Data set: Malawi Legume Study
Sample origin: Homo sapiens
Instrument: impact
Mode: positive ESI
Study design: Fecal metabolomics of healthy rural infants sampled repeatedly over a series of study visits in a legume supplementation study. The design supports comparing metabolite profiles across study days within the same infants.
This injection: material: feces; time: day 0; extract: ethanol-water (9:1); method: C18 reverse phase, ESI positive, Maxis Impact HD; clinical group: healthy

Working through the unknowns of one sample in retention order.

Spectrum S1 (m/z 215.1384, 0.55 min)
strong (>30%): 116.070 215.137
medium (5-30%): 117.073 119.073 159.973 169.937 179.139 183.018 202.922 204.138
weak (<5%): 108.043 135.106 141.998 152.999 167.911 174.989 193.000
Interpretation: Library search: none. Candidate ion formulas, none certain: C10H19N2O3+ 0.17. By mass alone: 116.070 C5H10NO2+.

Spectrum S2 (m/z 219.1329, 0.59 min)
strong (>30%): 132.102 [C6H14NO2+ loss of C3H5NO2] 173.127 [C8H17N2O2+ loss of CH2O2] 219.133 [precursor]
medium (5-30%): 86.096 [C5H12N+ loss of C4H7NO4] 105.033 [C7H5O+ loss of C2H14N2O3] 132.062 158.058 176.113 195.048 197.019 201.124 [C9H17N2O3+ loss of H2O] 204.048 215.023
weak (<5%): 84.042 175.065 193.004 209.071 215.057
Interpretation: Likely formula C9H18N2O4 ([M+H]+, ion C9H19N2O4+). Likely class: Carboxylic acids and derivatives.
Ranked candidates for C9H18N2O4 [M+H]+: Serylleucine, CC(C)CC(NC(=O)C(N)CO)C(=O)O (41%); Ser-Ile, CCC(C)C(NC(=O)C(N)CO)C(=O)O (12%); CC(C)CC(NC(=O)C(O)CN)C(=O)O (5%); something else (42%)

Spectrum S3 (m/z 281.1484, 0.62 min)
strong (>30%): 136.076 [C8H10NO+ loss of C6H11NO3]
medium (5-30%): 116.069 117.073 120.060 121.065 [C8H9O+ loss of C6H12N2O3] 137.079 152.071 [C8H10NO2+ loss of C6H11NO2] 165.058 [C12H7N+•] 182.080 [C9H12NO3+ loss of C5H9NO] 215.026 219.173 234.992 248.255 260.046 264.121 [C14H18NO4+ loss of NH3] 265.252 279.137 281.145
Interpretation: Likely formula C14H20N2O4 ([M+H]+, ion C14H21N2O4+). A better scan would help confirm this.
Ranked candidates for C14H20N2O4 [M+H]+: Tyrosyl-Valine, CC(C)C(NC(=O)C(N)Cc1ccc(O)cc1)C(=O)O (9%); CCCC(NC(=O)C(N)Cc1ccc(O)cc1)C(=O)O (in silico) (4%); something else (87%)

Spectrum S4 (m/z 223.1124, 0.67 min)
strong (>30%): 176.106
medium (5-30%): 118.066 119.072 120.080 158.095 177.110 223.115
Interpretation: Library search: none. No formula scored well.

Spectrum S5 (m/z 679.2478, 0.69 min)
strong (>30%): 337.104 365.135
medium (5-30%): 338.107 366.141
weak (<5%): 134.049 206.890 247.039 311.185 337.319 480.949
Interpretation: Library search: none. No formula scored well.

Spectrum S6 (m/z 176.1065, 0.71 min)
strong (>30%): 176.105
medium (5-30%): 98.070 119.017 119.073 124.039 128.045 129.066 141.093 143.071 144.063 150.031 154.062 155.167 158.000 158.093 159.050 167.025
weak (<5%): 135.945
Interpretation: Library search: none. No formula scored well.

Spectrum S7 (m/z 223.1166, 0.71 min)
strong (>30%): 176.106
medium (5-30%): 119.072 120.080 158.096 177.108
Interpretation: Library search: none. No formula scored well. By mass alone: 120.080 C8H10N+.

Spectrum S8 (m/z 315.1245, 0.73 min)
strong (>30%): 149.059 [C9H9O2+ (*CCOC(=O)c1ccccc1)]
medium (5-30%): 105.034 [C7H5O+ benzoyl] 150.062
Interpretation: [M+H]+ of C18H18O5, probably Diethylene glycol dibenzoate, O=C(OCCOCCOC(=O)c1ccccc1)c1ccccc1.
Ranked candidates for C18H18O5 [M+H]+: Diethylene glycol dibenzoate, O=C(OCCOCCOC(=O)c1ccccc1)c1ccccc1 (84%); something else (16%)

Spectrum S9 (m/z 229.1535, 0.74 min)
strong (>30%): 86.096 [C5H12N+ loss of C6H9NO3] 116.071 [C5H10NO2+ loss of C6H11NO] 229.153 [precursor]
medium (5-30%): 77.039 [C6H5+ loss of C5H16N2O3] 85.101 [C6H13+ loss of C5H8N2O3] 105.033 [C7H5O+ loss of C4H16N2O2] 117.074 121.065 [C8H9O+ loss of C3H12N2O2] 129.098 142.963 149.062 179.001 185.057 186.952 191.087 197.012 202.020 207.951
Interpretation: Likely formula C11H20N2O3 ([M+H]+, ion C11H21N2O3+). Likely class: Carboxylic acids and derivatives. A better scan would help confirm this.
Ranked candidates for C11H20N2O3 [M+H]+: H-Ile-Pro-OH, CCC(C)C(N)C(=O)N1CCCC1C(=O)O (12%); Leucylproline, CC(C)CC(N)C(=O)N1CCCC1C(=O)O (9%); something else (79%)

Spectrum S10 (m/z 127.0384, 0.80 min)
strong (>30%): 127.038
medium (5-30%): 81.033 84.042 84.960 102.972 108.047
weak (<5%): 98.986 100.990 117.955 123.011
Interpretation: Likely inorganic or metal-containing ion.

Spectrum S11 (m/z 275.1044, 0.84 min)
strong (>30%): 114.037 [C5H8NS+ loss of C6H11NO4] 116.071 [C5H10NO2+ loss of C6H9NO2S] 128.106 [C7H14NO+ loss of C4H5NO3S] 132.048 [C5H10NOS+ loss of C6H9NO3] 257.094 [C11H17N2O3S+ loss of H2O] 275.105 [precursor]
medium (5-30%): 109.102 [C8H13+ loss of C3H6N2O4S] 119.039 133.049 149.110 156.047 [C7H10NOS+ loss of C4H9NO3] 170.078 195.091 228.031 242.018 249.065 258.099 273.180
Interpretation: Likely formula C11H18N2O4S ([M+H]+, ion C11H19N2O4S+). A better scan would help confirm this.

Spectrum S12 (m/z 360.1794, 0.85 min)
strong (>30%): 163.074 [C10H11O2+ loss of C10H15NO3]
medium (5-30%): 85.068 90.056 [C3H8NO2+] 105.033 [C7H5O+] 118.088 122.908 140.070 [C7H10NO2+] 158.147 164.080 185.165 221.112 241.980 250.060 251.904 291.117 297.991 335.196
weak (<5%): 191.078
Interpretation: Tentative composition C20H26NO5+. Likely class: Benzene and substituted derivatives.

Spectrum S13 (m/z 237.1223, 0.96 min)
strong (>30%): 166.086 [C9H12NO2+ loss of C3H5NO] 237.120
medium (5-30%): 105.035 120.062 120.080 [C8H10N+ loss of C4H7NO3] 130.985 131.052 136.076 [C8H10NO+ loss of C4H7NO2] 143.117 153.035 161.130 167.090 179.023 179.928 191.120 203.004 214.929 221.010
Interpretation: Tentative composition C12H17N2O3+. Likely class: Carboxylic acids and derivatives.
Ranked candidates for C12H16N2O3 [M+H]+: Ala-phe, CC(N)C(=O)NC(Cc1ccccc1)C(=O)O (31%); beta-Ala-Phe, NCCC(=O)NC(Cc1ccccc1)C(=O)O (9%); something else (60%)

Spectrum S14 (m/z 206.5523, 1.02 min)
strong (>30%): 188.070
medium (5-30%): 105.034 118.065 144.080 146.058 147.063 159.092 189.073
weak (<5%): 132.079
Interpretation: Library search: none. No formula scored well.

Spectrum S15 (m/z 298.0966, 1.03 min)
strong (>30%): 136.061 [C5H6N5+ loss of C6H10O3S]
medium (5-30%): 75.029 99.043 [C5H7O2+ loss of C6H9N5OS] 105.035 137.069 165.070 166.088 179.050 183.036 196.111 232.909 232.994 254.116 257.006 262.196 269.107 269.140 298.094 [precursor]
Interpretation: Tentatively 5'-methylthioadenosine, CSCC1OC(n2cnc3c(N)ncnc32)C(O)C1O (C11H15N5O3S, [M+H]+). Likely class: 5'-deoxyribonucleosides.
Ranked candidates for C11H15N5O3S [M+H]+: 5'-methylthioadenosine, CSCC1OC(n2cnc3c(N)ncnc32)C(O)C1O (58%); CSC1C(O)C(CO)OC1n1cnc2c(N)ncnc21 (6%); CSCC1OC(n2cnc3ncnc(N)c32)C(O)C1O (3%); something else (33%)

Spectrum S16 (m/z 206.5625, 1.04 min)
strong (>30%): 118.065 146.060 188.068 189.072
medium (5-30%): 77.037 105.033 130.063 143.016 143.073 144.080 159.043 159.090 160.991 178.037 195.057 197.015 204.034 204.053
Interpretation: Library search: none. No formula scored well.

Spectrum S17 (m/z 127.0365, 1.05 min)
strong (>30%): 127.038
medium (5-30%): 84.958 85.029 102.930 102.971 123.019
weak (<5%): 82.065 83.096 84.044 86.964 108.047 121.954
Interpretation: Likely inorganic or metal-containing ion. A better scan would help confirm this.

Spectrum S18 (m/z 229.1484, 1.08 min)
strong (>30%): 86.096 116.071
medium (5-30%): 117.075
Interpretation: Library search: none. No formula scored well. By mass alone: 86.096 C5H12N+. Commonly read as 86.096 (leucine or isoleucine immonium), though other structures fit.

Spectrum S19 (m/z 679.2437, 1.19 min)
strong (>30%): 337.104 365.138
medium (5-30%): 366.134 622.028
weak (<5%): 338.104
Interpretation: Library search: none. Candidate ion formulas, none certain: C23H44N4O17P+ 0.16.

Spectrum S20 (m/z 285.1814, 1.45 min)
strong (>30%): 142.122 [C8H16NO+ loss of C6H9NO3]
medium (5-30%): 81.068 89.061 100.046 111.082 124.114 130.086 [C6H12NO2+ loss of C8H13NO2] 143.127 158.962 160.994 191.972 240.018 245.873 259.914 261.066 267.053 283.002 285.180 [precursor]
Interpretation: Likely formula C14H24N2O4 ([M+H]+, ion C14H25N2O4+). A better scan would help confirm this.

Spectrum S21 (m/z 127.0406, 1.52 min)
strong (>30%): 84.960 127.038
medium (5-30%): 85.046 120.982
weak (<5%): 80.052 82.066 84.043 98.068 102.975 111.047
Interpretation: Likely inorganic or metal-containing ion. A better scan would help confirm this.

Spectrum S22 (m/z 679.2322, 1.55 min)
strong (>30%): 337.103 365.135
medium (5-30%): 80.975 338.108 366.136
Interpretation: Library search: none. Candidate ion formulas, none certain: C40H37N2NaO5P+ 0.11.

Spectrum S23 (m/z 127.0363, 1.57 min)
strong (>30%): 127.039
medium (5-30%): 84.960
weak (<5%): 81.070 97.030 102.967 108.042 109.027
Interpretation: Likely inorganic or metal-containing ion.

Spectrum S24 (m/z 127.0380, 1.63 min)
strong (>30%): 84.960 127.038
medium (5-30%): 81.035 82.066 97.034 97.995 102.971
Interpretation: Likely inorganic or metal-containing ion. A better scan would help confirm this.

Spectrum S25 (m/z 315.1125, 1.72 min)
strong (>30%): 149.060 [C9H9O2+ loss of C3H10N4O2S]
medium (5-30%): 105.034 [C7H5O+] 150.062
Interpretation: Tentative composition C12H19N4O4S+. Another ion of the same compound would help confirm this.
